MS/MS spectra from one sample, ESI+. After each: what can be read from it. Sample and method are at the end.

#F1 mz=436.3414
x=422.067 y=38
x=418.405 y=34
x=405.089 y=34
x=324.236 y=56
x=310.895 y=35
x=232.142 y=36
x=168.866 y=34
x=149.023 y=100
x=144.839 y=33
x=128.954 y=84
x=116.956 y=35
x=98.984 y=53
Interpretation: Ion formula probably C26H46NO4+. Another ion of the same compound would help confirm this. Retention 2435 s.

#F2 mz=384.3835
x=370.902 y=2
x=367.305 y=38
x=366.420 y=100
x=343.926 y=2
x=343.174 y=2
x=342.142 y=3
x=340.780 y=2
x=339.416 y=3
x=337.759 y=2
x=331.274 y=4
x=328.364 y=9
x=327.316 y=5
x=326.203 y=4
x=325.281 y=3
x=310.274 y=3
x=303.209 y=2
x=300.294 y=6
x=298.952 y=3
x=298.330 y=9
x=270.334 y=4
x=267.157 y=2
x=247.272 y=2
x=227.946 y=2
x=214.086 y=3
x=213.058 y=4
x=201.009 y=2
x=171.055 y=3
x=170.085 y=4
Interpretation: Ion formula probably C24H50NO2+. Much of the strong signal is not assigned to this ion. Retention 2418 s.

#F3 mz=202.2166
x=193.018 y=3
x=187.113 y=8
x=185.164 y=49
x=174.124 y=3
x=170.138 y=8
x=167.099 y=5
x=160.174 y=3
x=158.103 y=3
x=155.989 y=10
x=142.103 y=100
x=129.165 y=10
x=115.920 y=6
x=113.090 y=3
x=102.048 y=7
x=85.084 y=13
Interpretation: Ion formula probably C12H28NO+. Much of the strong signal is not assigned to this ion. Retention 2511 s.

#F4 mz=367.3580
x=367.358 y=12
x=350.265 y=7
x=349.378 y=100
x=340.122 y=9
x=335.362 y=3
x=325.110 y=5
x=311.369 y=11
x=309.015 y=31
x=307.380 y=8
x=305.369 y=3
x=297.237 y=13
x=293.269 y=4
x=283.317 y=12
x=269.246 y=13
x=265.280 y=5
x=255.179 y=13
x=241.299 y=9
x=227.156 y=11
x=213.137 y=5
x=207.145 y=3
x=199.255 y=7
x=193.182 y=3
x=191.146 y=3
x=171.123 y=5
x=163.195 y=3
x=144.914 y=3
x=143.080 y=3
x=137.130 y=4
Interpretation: Ion formula probably C24H47O2+. A better scan would help confirm this. Much of the strong signal is not assigned to this ion. Retention 2424 s.

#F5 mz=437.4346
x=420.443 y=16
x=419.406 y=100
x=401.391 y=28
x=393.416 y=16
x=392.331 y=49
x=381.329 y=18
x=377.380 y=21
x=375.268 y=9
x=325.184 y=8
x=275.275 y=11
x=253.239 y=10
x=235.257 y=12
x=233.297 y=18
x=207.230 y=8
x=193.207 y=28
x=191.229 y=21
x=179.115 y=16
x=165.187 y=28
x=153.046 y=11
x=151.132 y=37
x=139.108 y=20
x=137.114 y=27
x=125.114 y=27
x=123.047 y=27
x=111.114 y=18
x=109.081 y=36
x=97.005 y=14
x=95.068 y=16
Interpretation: Composition C29H57O2+; not identified further. A better scan would help confirm this. Much of the strong signal is not assigned to this ion. Retention 2419 s.

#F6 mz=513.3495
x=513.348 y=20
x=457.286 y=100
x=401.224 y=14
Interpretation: Ion formula probably C32H50O3P+. Retention 2531 s.
Peak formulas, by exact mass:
513.348: precursor
457.286: C28H42O3P+
401.224: C24H34O3P+
Chance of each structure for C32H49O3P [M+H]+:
CC(C)COp1oc2c(C(C)(C)C)cc(C(C)(C)C)cc2c2cc(C(C)(C)C)cc(C(C)(C)C)c2o1: 12%
CCCCOp1oc2c(C(C)(C)C)cc(C(C)(C)C)cc2c2cc(C(C)(C)C)cc(C(C)(C)C)c2o1 (in silico): 8%
CC(C)COp1oc2c(CC(C)C)cc(CC(C)C)cc2c2cc(CC(C)C)cc(CC(C)C)c2o1: 4%
something else: 76%

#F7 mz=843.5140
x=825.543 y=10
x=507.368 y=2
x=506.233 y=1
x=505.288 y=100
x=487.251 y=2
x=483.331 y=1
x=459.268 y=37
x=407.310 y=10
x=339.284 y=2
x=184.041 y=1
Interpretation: Ion formula probably C46H77NaO10P+. Retention 2520 s.
Peak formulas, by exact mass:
505.288: C23H47NaO8P+
459.268: C34H35O+

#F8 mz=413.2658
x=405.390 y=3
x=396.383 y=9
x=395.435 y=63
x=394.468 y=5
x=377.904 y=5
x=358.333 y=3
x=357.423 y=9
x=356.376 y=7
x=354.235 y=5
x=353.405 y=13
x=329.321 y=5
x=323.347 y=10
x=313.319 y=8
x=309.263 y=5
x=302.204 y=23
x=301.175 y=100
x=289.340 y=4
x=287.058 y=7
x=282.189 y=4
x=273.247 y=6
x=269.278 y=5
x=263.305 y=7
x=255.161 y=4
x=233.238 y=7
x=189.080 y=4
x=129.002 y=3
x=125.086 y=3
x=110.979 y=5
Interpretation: Ion formula probably C24H38NaO4+. Retention 2517 s.

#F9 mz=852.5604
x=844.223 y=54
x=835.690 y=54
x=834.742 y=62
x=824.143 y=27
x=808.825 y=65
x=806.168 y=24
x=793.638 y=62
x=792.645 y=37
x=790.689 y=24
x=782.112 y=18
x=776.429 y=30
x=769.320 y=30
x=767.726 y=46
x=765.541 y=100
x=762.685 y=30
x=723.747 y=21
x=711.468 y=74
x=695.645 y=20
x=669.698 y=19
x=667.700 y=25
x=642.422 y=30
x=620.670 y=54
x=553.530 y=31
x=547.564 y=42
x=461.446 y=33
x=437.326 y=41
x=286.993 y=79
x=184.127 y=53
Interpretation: Ion formula probably C43H83NO13P+. Another ion of the same compound would help confirm this. Much of the strong signal is not assigned to this ion. Retention 2466 s.

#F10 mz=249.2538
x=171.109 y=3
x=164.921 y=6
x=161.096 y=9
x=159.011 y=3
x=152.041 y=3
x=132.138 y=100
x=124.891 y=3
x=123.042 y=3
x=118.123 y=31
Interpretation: Small ions: 132.138 C7H18NO+, 118.123 C6H16NO+. No formula scored well. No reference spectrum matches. Retention 2447 s.

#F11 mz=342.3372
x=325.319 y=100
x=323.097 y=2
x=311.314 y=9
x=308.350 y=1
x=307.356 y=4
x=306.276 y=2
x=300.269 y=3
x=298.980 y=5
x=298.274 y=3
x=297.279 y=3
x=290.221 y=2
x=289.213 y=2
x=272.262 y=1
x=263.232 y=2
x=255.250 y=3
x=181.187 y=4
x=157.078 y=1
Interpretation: Composition C21H44NO2+; not identified further. A better scan would help confirm this. Much of the strong signal is not assigned to this ion. Retention 2427 s.

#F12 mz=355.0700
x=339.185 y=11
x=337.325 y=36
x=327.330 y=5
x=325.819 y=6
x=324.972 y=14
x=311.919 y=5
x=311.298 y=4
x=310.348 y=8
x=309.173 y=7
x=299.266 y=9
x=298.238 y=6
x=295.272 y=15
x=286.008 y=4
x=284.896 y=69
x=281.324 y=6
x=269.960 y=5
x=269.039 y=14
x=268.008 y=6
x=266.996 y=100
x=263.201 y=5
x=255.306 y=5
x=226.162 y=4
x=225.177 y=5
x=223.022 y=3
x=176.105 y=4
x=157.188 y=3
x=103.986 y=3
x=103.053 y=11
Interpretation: Reads as siloxane background ion. A better scan would help confirm this. Retention 2444 s.

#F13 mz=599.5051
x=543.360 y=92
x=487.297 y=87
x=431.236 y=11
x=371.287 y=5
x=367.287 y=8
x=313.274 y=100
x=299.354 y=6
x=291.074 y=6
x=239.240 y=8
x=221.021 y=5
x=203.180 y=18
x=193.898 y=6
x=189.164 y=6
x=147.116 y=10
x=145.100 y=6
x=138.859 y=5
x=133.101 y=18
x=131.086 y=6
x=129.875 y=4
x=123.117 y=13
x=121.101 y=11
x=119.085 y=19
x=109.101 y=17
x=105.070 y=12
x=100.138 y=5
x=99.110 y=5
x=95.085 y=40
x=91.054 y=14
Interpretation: Ion formula probably C39H67O4+. A better scan would help confirm this. Retention 2421 s.
Peak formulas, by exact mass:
313.274: C19H37O3+
203.180: C15H23+
189.164: C14H21+
147.116: C11H15+
133.101: C10H13+
131.086: C10H11+
123.117: C9H15+
121.101: C9H13+
119.085: C9H11+
109.101: C8H13+
105.070: C8H9+
95.085: C7H11+
91.054: C7H7+

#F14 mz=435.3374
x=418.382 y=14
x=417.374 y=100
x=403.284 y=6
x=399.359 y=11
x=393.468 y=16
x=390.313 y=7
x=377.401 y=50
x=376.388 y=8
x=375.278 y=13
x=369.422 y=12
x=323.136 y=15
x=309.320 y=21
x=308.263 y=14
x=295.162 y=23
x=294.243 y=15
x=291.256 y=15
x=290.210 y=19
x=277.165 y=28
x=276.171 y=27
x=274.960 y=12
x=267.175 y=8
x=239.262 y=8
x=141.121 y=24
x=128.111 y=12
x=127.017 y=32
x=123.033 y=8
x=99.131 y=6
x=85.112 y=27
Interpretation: Precursor loses HCl to 399.359. No formula scored well. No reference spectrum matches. Retention 2509 s.

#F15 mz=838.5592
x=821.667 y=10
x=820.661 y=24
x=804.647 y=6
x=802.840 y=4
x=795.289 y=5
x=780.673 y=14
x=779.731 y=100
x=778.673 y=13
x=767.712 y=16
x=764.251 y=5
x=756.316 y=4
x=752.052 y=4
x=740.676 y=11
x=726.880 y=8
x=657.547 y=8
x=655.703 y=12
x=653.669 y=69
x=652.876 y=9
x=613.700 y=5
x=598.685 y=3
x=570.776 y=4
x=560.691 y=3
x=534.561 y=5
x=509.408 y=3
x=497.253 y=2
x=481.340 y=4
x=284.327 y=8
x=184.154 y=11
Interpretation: Ion formula probably C46H81NO10P+. Much of the strong signal is not assigned to this ion. Retention 2516 s.

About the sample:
Species: Homo sapiens
Mass spectrometer: LTQ Orbitrap Velos
Preparation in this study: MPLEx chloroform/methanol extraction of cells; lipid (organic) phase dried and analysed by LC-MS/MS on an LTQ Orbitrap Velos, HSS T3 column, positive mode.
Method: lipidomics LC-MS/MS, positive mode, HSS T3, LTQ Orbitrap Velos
Treatment: icMERS-CoV infection
Material: primary lung fibroblasts
Time: 12 h
Study: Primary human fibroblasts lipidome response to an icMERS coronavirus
